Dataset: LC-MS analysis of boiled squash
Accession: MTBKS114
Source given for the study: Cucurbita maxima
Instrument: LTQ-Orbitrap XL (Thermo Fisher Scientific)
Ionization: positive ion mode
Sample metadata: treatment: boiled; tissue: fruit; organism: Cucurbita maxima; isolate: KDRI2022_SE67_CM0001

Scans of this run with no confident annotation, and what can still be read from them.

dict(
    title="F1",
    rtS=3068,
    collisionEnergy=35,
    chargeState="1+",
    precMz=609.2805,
    peak_list={397.2020: (100, "C24H29O5+"), 448.1907: (99, "C30H26NO3+"), 577.2475: 22, 398.2291: 22, 449.2274: (20, "C23H33N2O7+"), 195.0633: (16, "C10H11O4+"), 365.1569: 14, 436.0520: 13, 395.2254: 11, 368.2003: (9, "C26H26NO+"), 236.1562: 9, 578.2682: 8, 366.1931: (5, "C19H28NO6+"), 174.1897: 3, 591.5009: 3, 434.2112: 3, 592.3028: 3, 192.1517: 2, 336.2100: 2, 224.1420: 2, 369.2615: 2, 437.2304: 2, 413.3105: 2}
)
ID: [M+H]+ of C33H40N2O9; best candidate, uncertain: Reserpine, COC(=O)C1C2CC3c4[nH]c5cc(OC)ccc5c4CCN3CC2CC(OC(=O)c2cc(OC)c(OC)c(OC)c2)C1OC. (p = 0.62).
Candidates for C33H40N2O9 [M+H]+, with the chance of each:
  Reserpine, COC(=O)C1C2CC3c4[nH]c5cc(OC)ccc5c4CCN3CC2CC(OC(=O)c2cc(OC)c(OC)c(OC)c2)C1OC (62%)
  Methoserpidine, COC(=O)C1C2CC3c4[nH]c5ccc(OC)cc5c4CCN3CC2CC(OC(=O)c2cc(OC)c(OC)c(OC)c2)C1OC (17%)
  other (21%)

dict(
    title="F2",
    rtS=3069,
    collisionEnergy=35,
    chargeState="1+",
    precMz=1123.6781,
    peak_list={1065.6012: (100, "C56H82N8NaO11+"), 1066.6412: (56, "C59H89N5NaO11+"), 1105.6484: 23, 1106.6824: 13, 1067.6359: 8, 994.6150: 7, 1037.6875: 4, 995.5836: 4, 1095.5857: 3, 863.3768: 3, 1038.5891: 3, 1096.6487: 2, 1107.7714: 2}
)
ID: [M+Na]+ of C60H92N8O11; a weak lead is Aureobasidin A, CCC(C)C1NC(=O)C2CCCN2C(=O)C(Cc2ccccc2)N(C)C(=O)C(Cc2ccccc2)NC(=O)C(C(C)C)N(C)C(=O)C(C(C)CC)OC(=O)C(C(C)(C)O)N(C)C(=O)C(CC(C)C)NC(=O)C(C(C)C)N(C)C1=O or something close to it. (p = 0.60).
Candidates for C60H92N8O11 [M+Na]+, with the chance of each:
  Aureobasidin A, CCC(C)C1NC(=O)C2CCCN2C(=O)C(Cc2ccccc2)N(C)C(=O)C(Cc2ccccc2)NC(=O)C(C(C)C)N(C)C(=O)C(C(C)CC)OC(=O)C(C(C)(C)O)N(C)C(=O)C(CC(C)C)NC(=O)C(C(C)C)N(C)C1=O (32%)
  other (68%)

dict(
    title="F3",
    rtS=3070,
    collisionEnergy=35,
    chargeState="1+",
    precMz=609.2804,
    peak_list={448.1981: (100, "C23H30NO8+"), 397.2277: (88, "C27H29N2O+"), 398.2142: 24, 449.2507: 22, 577.2491: (21, "C32H37N2O8+"), 195.0735: 19, 395.2307: 16, 436.1586: (15, "C21H26NO9+"), 365.1548: (12, "C14H25N2O9+"), 368.2303: 12, 578.3625: 8, 236.0866: 7, 366.2902: 4, 224.2158: 3, 592.2277: 3, 174.0609: 3, 434.2275: 3, 192.1561: 2, 348.1498: 2, 380.2354: 2, 437.2923: 2, 591.3870: 2}
)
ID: [M+H]+ of C33H40N2O9; a weak lead is Methoserpidine, COC(=O)C1C2CC3c4[nH]c5ccc(OC)cc5c4CCN3CC2CC(OC(=O)c2cc(OC)c(OC)c(OC)c2)C1OC or something close to it. This scan alone may not settle the call. (p = 0.51).
Candidates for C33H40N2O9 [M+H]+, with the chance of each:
  Reserpine, COC(=O)C1C2CC3c4[nH]c5cc(OC)ccc5c4CCN3CC2CC(OC(=O)c2cc(OC)c(OC)c(OC)c2)C1OC (30%)
  Methoserpidine, COC(=O)C1C2CC3c4[nH]c5ccc(OC)cc5c4CCN3CC2CC(OC(=O)c2cc(OC)c(OC)c(OC)c2)C1OC (18%)
  other (52%)

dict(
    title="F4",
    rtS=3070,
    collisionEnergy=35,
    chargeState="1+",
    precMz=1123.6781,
    peak_list={1065.6194: (100, "C58H86N6NaO11+"), 1066.6078: 54, 1105.6123: 22, 1106.5692: 14, 994.5420: 7, 1067.7148: 7, 995.5807: 4, 1037.5615: 4, 1095.7339: 3, 1038.5378: 3, 863.5054: 2, 1107.6239: 2}
)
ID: Ion C60H92N8NaO11+, likely [M+Na]+ of C60H92N8O11; structure open. This scan alone may not settle the call. (p = 0.81).
Candidates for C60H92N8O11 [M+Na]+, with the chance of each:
  Aureobasidin A, CCC(C)C1NC(=O)C2CCCN2C(=O)C(Cc2ccccc2)N(C)C(=O)C(Cc2ccccc2)NC(=O)C(C(C)C)N(C)C(=O)C(C(C)CC)OC(=O)C(C(C)(C)O)N(C)C(=O)C(CC(C)C)NC(=O)C(C(C)C)N(C)C1=O (29%)
  other (71%)

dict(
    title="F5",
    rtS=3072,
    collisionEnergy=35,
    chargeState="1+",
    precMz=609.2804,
    peak_list={397.2097: 100, 448.2088: 93, 449.2317: 23, 577.2785: 23, 398.2448: 20, 195.1820: 17, 365.2068: (15, "C19H29N2O5+"), 395.2454: 13, 436.1809: 12, 368.1042: 12, 578.3167: 8, 236.2074: 8, 366.2971: 5, 592.2485: 4, 591.2230: 3, 434.2037: 3, 224.1577: 3, 437.2831: 3, 348.3125: 2, 192.1256: 2, 413.2910: 2, 174.1283: 2}
)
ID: [M+H]+ of C33H40N2O9; best candidate, uncertain: Reserpine, COC(=O)C1C2CC3c4[nH]c5cc(OC)ccc5c4CCN3CC2CC(OC(=O)c2cc(OC)c(OC)c(OC)c2)C1OC. (p = 0.56).
Candidates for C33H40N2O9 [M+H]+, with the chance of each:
  Reserpine, COC(=O)C1C2CC3c4[nH]c5cc(OC)ccc5c4CCN3CC2CC(OC(=O)c2cc(OC)c(OC)c(OC)c2)C1OC (56%)
  Methoserpidine, COC(=O)C1C2CC3c4[nH]c5ccc(OC)cc5c4CCN3CC2CC(OC(=O)c2cc(OC)c(OC)c(OC)c2)C1OC (7%)
  other (37%)

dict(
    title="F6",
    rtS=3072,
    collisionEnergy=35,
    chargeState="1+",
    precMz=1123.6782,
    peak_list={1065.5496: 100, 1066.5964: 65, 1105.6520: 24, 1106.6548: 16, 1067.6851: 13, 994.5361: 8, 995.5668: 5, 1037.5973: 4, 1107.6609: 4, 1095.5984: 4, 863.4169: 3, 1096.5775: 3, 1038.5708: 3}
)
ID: Ion formula probably C60H92N8NaO11+. This scan alone may not settle the call. Some main peaks are unassigned, so the spectrum may be mixed.

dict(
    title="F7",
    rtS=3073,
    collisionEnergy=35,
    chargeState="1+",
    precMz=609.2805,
    peak_list={397.1867: (100, "C20H29O8+"), 448.2324: (94, "C24H34NO7+"), 449.2302: 21, 398.2280: 21, 577.2986: 20, 195.0605: (17, "C5H11N2O6+"), 436.1282: 15, 395.2278: 13, 365.1920: 13, 368.1900: (12, "C15H30NO9+"), 236.1973: 8, 578.2559: 7, 366.2543: 3, 174.1333: 3, 592.2519: 3, 591.2993: 3, 413.2822: 3, 434.2792: 3, 369.2609: 3, 348.1484: 2, 224.2166: 2, 437.2616: 2}
)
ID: Ion formula probably C33H41N2O9+. (p = 0.52).
Candidates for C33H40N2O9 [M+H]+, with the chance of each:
  Reserpine, COC(=O)C1C2CC3c4[nH]c5cc(OC)ccc5c4CCN3CC2CC(OC(=O)c2cc(OC)c(OC)c(OC)c2)C1OC (30%)
  Methoserpidine, COC(=O)C1C2CC3c4[nH]c5ccc(OC)cc5c4CCN3CC2CC(OC(=O)c2cc(OC)c(OC)c(OC)c2)C1OC (7%)
  other (63%)

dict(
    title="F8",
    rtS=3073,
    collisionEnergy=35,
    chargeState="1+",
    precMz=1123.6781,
    peak_list={1065.6284: 100, 1066.6084: 53, 1105.6372: 25, 1106.6202: 13, 1067.6270: 8, 994.5288: (8, "C52H73N7NaO11+"), 1037.5433: 4, 1095.6459: 4, 995.5635: 3, 863.4730: 3, 1038.6047: 3}
)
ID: [M+Na]+ of C60H92N8O11; a weak lead is Aureobasidin A, CCC(C)C1NC(=O)C2CCCN2C(=O)C(Cc2ccccc2)N(C)C(=O)C(Cc2ccccc2)NC(=O)C(C(C)C)N(C)C(=O)C(C(C)CC)OC(=O)C(C(C)(C)O)N(C)C(=O)C(CC(C)C)NC(=O)C(C(C)C)N(C)C1=O or something close to it. (p = 0.60)

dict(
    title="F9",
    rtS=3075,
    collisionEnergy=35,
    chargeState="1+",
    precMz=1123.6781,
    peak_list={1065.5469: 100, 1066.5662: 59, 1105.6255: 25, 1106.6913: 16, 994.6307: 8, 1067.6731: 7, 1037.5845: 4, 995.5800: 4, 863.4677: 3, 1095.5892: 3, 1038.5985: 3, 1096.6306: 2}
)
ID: Ion formula probably C60H92N8NaO11+. This scan alone may not settle the call. Some main peaks are unassigned, so the spectrum may be mixed.

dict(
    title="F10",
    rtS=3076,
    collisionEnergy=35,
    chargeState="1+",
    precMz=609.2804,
    peak_list={448.2031: 100, 397.1942: 97, 577.2535: (24, "C32H37N2O8+"), 449.2515: 23, 398.2755: 21, 195.0946: 18, 436.1132: 15, 365.2286: 14, 368.2164: 11, 395.2428: (11, "C22H35O6+"), 236.1527: 9, 578.3178: 8, 366.3120: 5, 434.2681: 3, 174.1157: 3, 591.1908: 3, 592.2414: 3, 437.1285: 3, 224.1201: 2, 369.3701: 2, 336.0896: 2}
)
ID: [M+H]+ of C33H40N2O9; best candidate, uncertain: Reserpine, COC(=O)C1C2CC3c4[nH]c5cc(OC)ccc5c4CCN3CC2CC(OC(=O)c2cc(OC)c(OC)c(OC)c2)C1OC. (p = 0.56).
Candidates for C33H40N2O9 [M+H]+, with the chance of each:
  Reserpine, COC(=O)C1C2CC3c4[nH]c5cc(OC)ccc5c4CCN3CC2CC(OC(=O)c2cc(OC)c(OC)c(OC)c2)C1OC (56%)
  other (44%)

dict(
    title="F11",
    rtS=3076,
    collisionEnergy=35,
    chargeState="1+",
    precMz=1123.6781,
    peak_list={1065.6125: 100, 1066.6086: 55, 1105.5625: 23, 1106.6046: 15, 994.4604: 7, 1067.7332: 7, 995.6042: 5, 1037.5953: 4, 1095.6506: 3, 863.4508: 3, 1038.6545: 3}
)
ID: [M+Na]+ of C60H92N8O11; a weak lead is Aureobasidin A, CCC(C)C1NC(=O)C2CCCN2C(=O)C(Cc2ccccc2)N(C)C(=O)C(Cc2ccccc2)NC(=O)C(C(C)C)N(C)C(=O)C(C(C)CC)OC(=O)C(C(C)(C)O)N(C)C(=O)C(CC(C)C)NC(=O)C(C(C)C)N(C)C1=O or something close to it. This scan alone may not settle the call. (p = 0.67).
Candidates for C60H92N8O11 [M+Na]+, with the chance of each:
  Aureobasidin A, CCC(C)C1NC(=O)C2CCCN2C(=O)C(Cc2ccccc2)N(C)C(=O)C(Cc2ccccc2)NC(=O)C(C(C)C)N(C)C(=O)C(C(C)CC)OC(=O)C(C(C)(C)O)N(C)C(=O)C(CC(C)C)NC(=O)C(C(C)C)N(C)C1=O (14%)
  other (86%)

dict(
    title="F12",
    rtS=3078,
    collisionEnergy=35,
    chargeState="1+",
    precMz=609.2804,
    peak_list={448.2021: 100, 397.3765: 95, 577.2711: 25, 449.2375: 23, 195.0769: (18, "C9H11N2O3+"), 398.2993: 17, 436.1266: 15, 365.2377: 14, 396.7366: 13, 395.2199: 12, 368.1295: 12, 236.1237: 8, 578.2762: 7, 366.2152: 5, 591.3100: 3, 380.2608: 3, 224.1779: 3, 592.1689: 3, 174.0487: 3, 348.1069: 3, 369.3159: 2, 192.1297: 2}
)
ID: Ion formula probably C33H41N2O9+. This scan alone may not settle the call. (p = 0.88).
Candidates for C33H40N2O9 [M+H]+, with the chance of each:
  Reserpine, COC(=O)C1C2CC3c4[nH]c5cc(OC)ccc5c4CCN3CC2CC(OC(=O)c2cc(OC)c(OC)c(OC)c2)C1OC (26%)
  Methoserpidine, COC(=O)C1C2CC3c4[nH]c5ccc(OC)cc5c4CCN3CC2CC(OC(=O)c2cc(OC)c(OC)c(OC)c2)C1OC (15%)
  COC(=O)C1C2CC3c4[nH]c5cc(CO)ccc5c4CCN3CC2CC(OC(=O)c2cc(OC)c(OC)c(OC)c2)C1OC (3%)
  other (56%)

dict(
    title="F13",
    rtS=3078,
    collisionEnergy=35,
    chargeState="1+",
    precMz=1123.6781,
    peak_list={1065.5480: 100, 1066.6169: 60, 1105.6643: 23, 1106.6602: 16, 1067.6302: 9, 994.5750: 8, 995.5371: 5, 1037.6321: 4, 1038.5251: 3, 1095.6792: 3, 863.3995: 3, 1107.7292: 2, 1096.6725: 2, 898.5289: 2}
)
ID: Ion formula probably C60H92N8NaO11+. This scan alone may not settle the call. Some main peaks are unassigned, so the spectrum may be mixed.

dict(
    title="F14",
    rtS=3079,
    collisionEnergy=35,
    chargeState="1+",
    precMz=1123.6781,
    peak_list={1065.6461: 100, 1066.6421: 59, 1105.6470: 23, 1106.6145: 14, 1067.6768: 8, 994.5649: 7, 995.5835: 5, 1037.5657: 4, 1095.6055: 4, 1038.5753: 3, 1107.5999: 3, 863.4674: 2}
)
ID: Ion formula probably C60H92N8NaO11+.

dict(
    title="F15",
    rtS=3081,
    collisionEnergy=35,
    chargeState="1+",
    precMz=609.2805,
    peak_list={448.2067: 100, 397.2282: (97, "C27H29N2O+"), 398.3323: 25, 449.2304: 25, 577.2443: 24, 195.0505: (19, "C6H11O7+"), 436.1979: (13, "C22H30NO8+"), 365.1736: 13, 395.2015: 11, 368.1337: (10, "C17H22NO8+"), 236.1244: 8, 578.2730: 7, 366.2963: 5, 174.0562: 3, 592.2675: 3, 413.2298: 3, 434.2462: 3, 591.3088: 3, 192.0862: 2, 348.0803: 2, 380.0698: 2, 224.1335: 2}
)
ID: [M+H]+ of C33H40N2O9; best candidate, uncertain: Reserpine, COC(=O)C1C2CC3c4[nH]c5cc(OC)ccc5c4CCN3CC2CC(OC(=O)c2cc(OC)c(OC)c(OC)c2)C1OC. This scan alone may not settle the call. (p = 0.52).
Candidates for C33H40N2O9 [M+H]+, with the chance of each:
  Reserpine, COC(=O)C1C2CC3c4[nH]c5cc(OC)ccc5c4CCN3CC2CC(OC(=O)c2cc(OC)c(OC)c(OC)c2)C1OC (52%)
  Methoserpidine, COC(=O)C1C2CC3c4[nH]c5ccc(OC)cc5c4CCN3CC2CC(OC(=O)c2cc(OC)c(OC)c(OC)c2)C1OC (15%)
  other (33%)

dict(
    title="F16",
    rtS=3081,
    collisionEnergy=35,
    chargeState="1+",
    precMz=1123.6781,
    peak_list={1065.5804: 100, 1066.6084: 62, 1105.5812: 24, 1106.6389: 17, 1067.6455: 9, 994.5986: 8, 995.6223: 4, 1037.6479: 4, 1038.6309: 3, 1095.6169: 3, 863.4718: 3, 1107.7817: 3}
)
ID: Ion formula probably C60H92N8NaO11+. This scan alone may not settle the call. Some main peaks are unassigned, so the spectrum may be mixed.
